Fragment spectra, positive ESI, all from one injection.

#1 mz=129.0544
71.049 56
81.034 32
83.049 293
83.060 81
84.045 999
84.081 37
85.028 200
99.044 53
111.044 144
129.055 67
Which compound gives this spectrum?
The ion is C6H9O3+. May be an in-source fragment. Some main peaks are unassigned, so the spectrum may be mixed. Elutes at 1.1 min.

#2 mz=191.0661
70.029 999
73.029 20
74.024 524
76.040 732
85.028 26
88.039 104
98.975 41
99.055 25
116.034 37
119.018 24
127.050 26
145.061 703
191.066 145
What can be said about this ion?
Tentatively H-ASP(GLY-OH)-OH, NC(CC(=O)NCC(=O)O)C(=O)O (C6H10N2O5, [M+H]+). Class: Carboxylic acids and derivatives. Confidence 0.56. Elutes at 1.5 min.
Peak formulas, by exact mass: 70.029: C3H4NO+; 74.024: C2H4NO2+; 76.040: C2H6NO2+; 88.039: C3H6NO2+; 145.061: C5H9N2O3+ (CH2O2 lost); 191.066: C6H11N2O5+ (precursor)
Possible structures for C6H10N2O5 [M+H]+ (probability): H-ASP(GLY-OH)-OH, NC(CC(=O)NCC(=O)O)C(=O)O, p=0.56; NC(CC(=O)O)C(=O)NCC(=O)O, p=0.08; none of these, p=0.36

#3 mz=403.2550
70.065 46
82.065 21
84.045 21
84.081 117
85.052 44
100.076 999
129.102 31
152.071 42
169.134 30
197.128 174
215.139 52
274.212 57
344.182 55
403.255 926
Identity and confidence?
Candidate ion formulas, none certain: C18H35N4O6+ (score 0.61, explains 100%). The first would be C18H34N4O6 as [M+H]+. If C18H35N4O6+: fragments: 344.182 C15H26N3O6+, 274.212 C13H28N3O3+, 215.139 C10H19N2O3+, 197.128 C10H17N2O2+, 152.071 C8H10NO2+, 100.076 C5H10NO+, 84.081 C5H10N+, 70.065 C4H8N+. Elutes at 1.0 min.

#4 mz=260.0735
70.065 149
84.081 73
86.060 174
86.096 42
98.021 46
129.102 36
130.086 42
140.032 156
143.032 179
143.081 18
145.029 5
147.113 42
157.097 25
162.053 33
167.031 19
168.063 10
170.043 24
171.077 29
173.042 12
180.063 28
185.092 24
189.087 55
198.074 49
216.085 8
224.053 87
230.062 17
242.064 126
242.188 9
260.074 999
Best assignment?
C8H15NNaO7+; most likely C8H15NO7 as [M+Na]+. No structure assigned. Class: Carboxylic acids and derivatives. This scan alone may not settle the call. Confidence 0.75. Elutes at 1.1 min.
Peak formulas, by exact mass: 70.065: C4H8N+; 84.081: C5H10N+; 86.060: C4H8NO+; 86.096: C5H12N+; 98.021: C2H5NNaO2+; 130.086: C6H12NO2+; 140.032: C4H7NNaO3+; 143.032: C4H8NaO4+; 167.031: C6H8NaO4+ (C2H7NO3 lost); 168.063: C6H11NNaO3+ (C2H4O4 lost); 170.043: C5H9NNaO4+ (C3H6O3 lost); 173.042: C5H10NaO5+ (C3H5NO2 lost); 180.063: C7H11NNaO3+ (CH4O4 lost); 198.074: C7H13NNaO4+ (CH2O3 lost); 216.085: C7H15NNaO5+ (CO2 lost); 242.064: C8H13NNaO6+ (H2O lost); 260.074: C8H15NNaO7+ (precursor)
Possible structures for C8H15NO7 [M+Na]+ (probability): CC(NC(=O)C(O)C(O)C(O)CO)C(=O)O (in silico), p=0.12; none of these, p=0.88

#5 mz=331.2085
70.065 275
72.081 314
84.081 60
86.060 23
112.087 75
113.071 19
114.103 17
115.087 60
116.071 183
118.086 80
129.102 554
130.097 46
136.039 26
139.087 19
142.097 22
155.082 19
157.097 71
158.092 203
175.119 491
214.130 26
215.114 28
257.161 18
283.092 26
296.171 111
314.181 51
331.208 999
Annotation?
[M+H]+ of C13H26N6O4; a weak lead is glycylvalylarginine, CC(C)C(NC(=O)CN)C(=O)NC(CCCN=C(N)N)C(=O)O or something close to it. Class: Polypeptides. Confidence 0.51. Elutes at 1.1 min.
Peak formulas, by exact mass: 70.065: C4H8N+; 72.081: C4H10N+; 84.081: C5H10N+; 86.060: C4H8NO+; 112.087: C5H10N3+; 115.087: C5H11N2O+; 116.071: C5H10NO2+; 118.086: C5H12NO2+; 129.102: C6H13N2O+; 130.097: C5H12N3O+; 136.039: C7H6NO2+; 157.097: C7H13N2O2+; 158.092: C6H12N3O2+; 175.119: C6H15N4O2+; 214.130: C8H16N5O2+; 215.114: C8H15N4O3+; 296.171: C13H22N5O3+ (H2O + NH3 lost); 314.181: C13H24N5O4+ (NH3 lost); 331.208: C13H27N6O4+ (precursor)
Possible structures for C13H26N6O4 [M+H]+ (probability): glycylvalylarginine, CC(C)C(NC(=O)CN)C(=O)NC(CCCN=C(N)N)C(=O)O, p=0.51; none of these, p=0.49

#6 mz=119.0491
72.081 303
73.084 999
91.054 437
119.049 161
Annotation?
Tentative composition C8H7O+. The call may need more than this one scan. Elutes at 1.3 min.

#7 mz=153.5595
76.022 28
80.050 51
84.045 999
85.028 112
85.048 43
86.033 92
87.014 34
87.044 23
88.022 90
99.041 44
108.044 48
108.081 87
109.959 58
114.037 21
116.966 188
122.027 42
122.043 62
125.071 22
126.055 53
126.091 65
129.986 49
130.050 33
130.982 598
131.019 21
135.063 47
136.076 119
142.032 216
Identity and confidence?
Unassigned. Elutes at 1.6 min.

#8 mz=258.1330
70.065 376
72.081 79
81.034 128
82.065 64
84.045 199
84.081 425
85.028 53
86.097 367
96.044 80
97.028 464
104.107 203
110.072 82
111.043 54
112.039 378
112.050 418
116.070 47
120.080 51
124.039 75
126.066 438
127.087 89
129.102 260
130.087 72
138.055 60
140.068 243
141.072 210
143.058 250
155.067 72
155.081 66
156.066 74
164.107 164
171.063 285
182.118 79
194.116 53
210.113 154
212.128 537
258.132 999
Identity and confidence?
Precursor loses CH2O2 to 212.128. Low-mass fragments fit 164.107 C10H14NO+, 156.066 C7H10NO3+, 138.055 C7H8NO2+, 130.087 C6H12NO2+, 129.102 C6H13N2O+, 127.087 C6H11N2O+, 126.066 C5H8N3O+, 124.039 C6H6NO2+, 120.080 C8H10N+, 112.050 C4H6N3O+, 112.039 C5H6NO2+, 110.072 C5H8N3+, 104.107 C5H14NO+, 97.028 C5H5O2+, 96.044 C5H6NO+, 86.097 C5H12N+, 85.028 C4H5O2+, 84.081 C5H10N+, 84.045 C4H6NO+, 82.065 C5H8N+, 81.034 C5H5O+, 72.081 C4H10N+, 70.065 C4H8N+. Elutes at 1.3 min.

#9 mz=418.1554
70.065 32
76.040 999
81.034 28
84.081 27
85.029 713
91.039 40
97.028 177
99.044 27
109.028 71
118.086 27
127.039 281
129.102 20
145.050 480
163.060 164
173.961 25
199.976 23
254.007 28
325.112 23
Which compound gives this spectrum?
Low-mass fragments fit 163.060 C6H11O5+, 145.050 C6H9O4+, 127.039 C6H7O3+, 109.028 C6H5O2+, 97.028 C5H5O2+, 85.029 C4H5O2+, 76.040 C2H6NO2+. Elutes at 1.1 min.

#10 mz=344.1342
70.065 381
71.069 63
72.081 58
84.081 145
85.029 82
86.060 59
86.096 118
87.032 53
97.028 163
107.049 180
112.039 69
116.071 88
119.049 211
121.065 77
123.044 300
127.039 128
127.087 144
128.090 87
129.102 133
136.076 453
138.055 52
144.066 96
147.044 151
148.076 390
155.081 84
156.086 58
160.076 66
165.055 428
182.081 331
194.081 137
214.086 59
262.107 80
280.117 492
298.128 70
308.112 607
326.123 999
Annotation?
Likely N-Fructosyl tyrosine, O=C(O)C(Cc1ccc(O)cc1)NCC1(O)OC(CO)C(O)C1O or a close isomer (C15H21NO8, [M+H]+). Class: Carboxylic acids and derivatives. Confidence 0.83. Elutes at 1.3 min.
Peak formulas, by exact mass: 70.065: C4H8N+; 72.081: C4H10N+; 84.081: C5H10N+; 85.029: C4H5O2+; 86.060: C4H8NO+; 86.096: C5H12N+; 97.028: C5H5O2+; 107.049: C7H7O+; 112.039: C5H6NO2+; 116.071: C5H10NO2+; 119.049: C8H7O+; 121.065: C8H9O+; 123.044: C7H7O2+; 127.039: C6H7O3+; 136.076: C8H10NO+; 138.055: C7H8NO2+; 144.066: C6H10NO3+; 147.044: C9H7O2+; 148.076: C9H10NO+; 160.076: C10H10NO+; 165.055: C9H9O3+; 182.081: C9H12NO3+; 194.081: C10H12NO3+; 214.086: C13H12NO2+; 262.107: C14H16NO4+ (CH6O4 lost); 280.117: C14H18NO5+ (CH2O2 + H2O lost); 298.128: C14H20NO6+ (CH2O2 lost); 308.112: C15H18NO6+ (2 H2O lost); 326.123: C15H20NO7+ (H2O lost)
Possible structures for C15H21NO8 [M+H]+ (probability): N-Fructosyl tyrosine, O=C(O)C(Cc1ccc(O)cc1)NCC1(O)OC(CO)C(O)C1O, p=0.39; N-(1-deoxy-fructopyranos-1-yl)-tyrosine betaine, O=C(O)C(Cc1ccc(O)cc1)NCC1(O)OCC(O)C(O)C1O, p=0.20; O=C(O)C(Cc1ccc(O)cc1)NCC(=O)C(O)C(O)C(O)CO, p=0.05; O=CC(NC(Cc1ccc(O)cc1)C(=O)O)C(O)C(O)C(O)CO (in silico), p=0.03; none of these, p=0.33

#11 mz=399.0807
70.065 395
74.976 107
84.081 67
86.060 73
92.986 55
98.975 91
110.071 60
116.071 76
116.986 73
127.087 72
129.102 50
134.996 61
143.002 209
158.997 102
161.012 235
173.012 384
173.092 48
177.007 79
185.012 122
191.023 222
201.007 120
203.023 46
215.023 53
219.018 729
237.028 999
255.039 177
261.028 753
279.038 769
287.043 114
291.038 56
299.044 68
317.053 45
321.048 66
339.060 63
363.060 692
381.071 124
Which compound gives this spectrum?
Likely metal adduct ion. Confidence 0.60. Elutes at 1.6 min.

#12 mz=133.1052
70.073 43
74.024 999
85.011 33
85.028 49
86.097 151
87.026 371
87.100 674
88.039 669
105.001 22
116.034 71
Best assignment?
C6H14NO2+; most likely C6H13NO2 as [M+H]+. No structure assigned. Class: Carboxylic acids and derivatives. What was isolated is the M+1 isotope of that ion. Confidence 0.89. Elutes at 1.5 min.

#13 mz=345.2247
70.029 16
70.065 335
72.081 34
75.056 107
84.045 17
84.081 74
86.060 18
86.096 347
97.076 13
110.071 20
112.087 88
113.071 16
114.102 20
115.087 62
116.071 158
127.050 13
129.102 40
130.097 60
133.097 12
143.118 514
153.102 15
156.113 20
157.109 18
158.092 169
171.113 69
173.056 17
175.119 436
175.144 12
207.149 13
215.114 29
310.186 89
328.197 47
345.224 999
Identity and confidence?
[M+H]+ of C14H28N6O4; a weak lead is Gly-Ile-Arg, CCC(C)C(NC(=O)CN)C(=O)NC(CCCN=C(N)N)C(=O)O or something close to it. Class: Polypeptides. Confidence 0.52. Elutes at 1.7 min.
Peak formulas, by exact mass: 70.065: C4H8N+; 72.081: C4H10N+; 75.056: C2H7N2O+; 84.081: C5H10N+; 86.096: C5H12N+; 112.087: C5H10N3+; 115.087: C5H11N2O+; 116.071: C5H10NO2+; 129.102: C6H13N2O+; 130.097: C5H12N3O+; 143.118: C7H15N2O+; 158.092: C6H12N3O2+; 171.113: C8H15N2O2+; 175.119: C6H15N4O2+; 215.114: C8H15N4O3+; 310.186: C14H24N5O3+ (H2O + NH3 lost); 328.197: C14H26N5O4+ (NH3 lost); 345.224: C14H29N6O4+ (precursor)

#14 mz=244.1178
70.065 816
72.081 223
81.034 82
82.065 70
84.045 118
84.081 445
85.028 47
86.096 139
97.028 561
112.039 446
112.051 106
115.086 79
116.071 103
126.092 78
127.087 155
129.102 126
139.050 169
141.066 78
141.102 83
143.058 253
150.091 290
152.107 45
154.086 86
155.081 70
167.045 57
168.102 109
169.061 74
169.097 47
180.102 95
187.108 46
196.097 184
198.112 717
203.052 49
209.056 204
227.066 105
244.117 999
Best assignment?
C11H18NO5+; most likely C11H17NO5 as [M+H]+. No structure assigned. Class: Carboxylic acids and derivatives. Confidence 0.78. Elutes at 1.6 min.
Peak formulas, by exact mass: 70.065: C4H8N+; 72.081: C4H10N+; 81.034: C5H5O+; 82.065: C5H8N+; 84.045: C4H6NO+; 84.081: C5H10N+; 85.028: C4H5O2+; 86.096: C5H12N+; 97.028: C5H5O2+; 112.039: C5H6NO2+; 116.071: C5H10NO2+; 126.092: C7H12NO+; 150.091: C9H12NO+ (C2H6O4 lost); 152.107: C9H14NO+ (C2H4O4 lost); 154.086: C8H12NO2+ (C3H6O3 lost); 168.102: C9H14NO2+ (C2H4O3 lost); 180.102: C10H14NO2+ (CH2O2 + H2O lost); 196.097: C10H14NO3+ (CH4O2 lost); 198.112: C10H16NO3+ (CH2O2 lost); 244.117: C11H18NO5+ (precursor)
Possible structures for C11H17NO5 [M+H]+ (probability): CC(C)C(NC(=O)CC=CCC(=O)O)C(=O)O (in silico), p=0.12; none of these, p=0.88

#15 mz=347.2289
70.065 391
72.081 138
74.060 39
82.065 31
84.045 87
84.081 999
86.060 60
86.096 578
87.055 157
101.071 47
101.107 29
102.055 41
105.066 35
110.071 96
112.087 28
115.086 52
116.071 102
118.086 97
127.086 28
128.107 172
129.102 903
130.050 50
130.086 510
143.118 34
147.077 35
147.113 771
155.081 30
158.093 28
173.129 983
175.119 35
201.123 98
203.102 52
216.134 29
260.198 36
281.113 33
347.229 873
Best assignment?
[M+H]+ of C15H30N4O5; a weak lead is serylisoleucyllysine, CCC(C)C(NC(=O)C(N)CO)C(=O)NC(CCCCN)C(=O)O or something close to it. Class: Polypeptides. Confidence 0.52. Elutes at 1.2 min.
Peak formulas, by exact mass: 70.065: C4H8N+; 72.081: C4H10N+; 84.045: C4H6NO+; 84.081: C5H10N+; 86.060: C4H8NO+; 86.096: C5H12N+; 87.055: C3H7N2O+; 101.071: C4H9N2O+; 102.055: C4H8NO2+; 110.071: C5H8N3+; 115.086: C5H11N2O+; 116.071: C5H10NO2+; 118.086: C5H12NO2+; 128.107: C7H14NO+; 129.102: C6H13N2O+; 130.050: C5H8NO3+; 130.086: C6H12NO2+; 147.113: C6H15N2O2+; 173.129: C8H17N2O2+; 201.123: C9H17N2O3+; 347.229: C15H31N4O5+ (precursor)
Possible structures for C15H30N4O5 [M+H]+ (probability): isoleucylseryllysine, CCC(C)C(N)C(=O)NC(CO)C(=O)NC(CCCCN)C(=O)O, p=0.13; Leu-Ser-Lys, CC(C)CC(N)C(=O)NC(CO)C(=O)NC(CCCCN)C(=O)O, p=0.09; serylisoleucyllysine, CCC(C)C(NC(=O)C(N)CO)C(=O)NC(CCCCN)C(=O)O, p=0.06; serylleucyllysine, CC(C)CC(NC(=O)C(N)CO)C(=O)NC(CCCCN)C(=O)O, p=0.05; none of these, p=0.67

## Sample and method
Sample origin: Penicillium
Acquired on: Q Exactive
Method: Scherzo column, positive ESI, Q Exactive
Material: fungal Filtrate
Extract: methanol-water (1:1)
Data set: Tomato Endophyte Positive Mode
Tags: Tomato, Endophyte
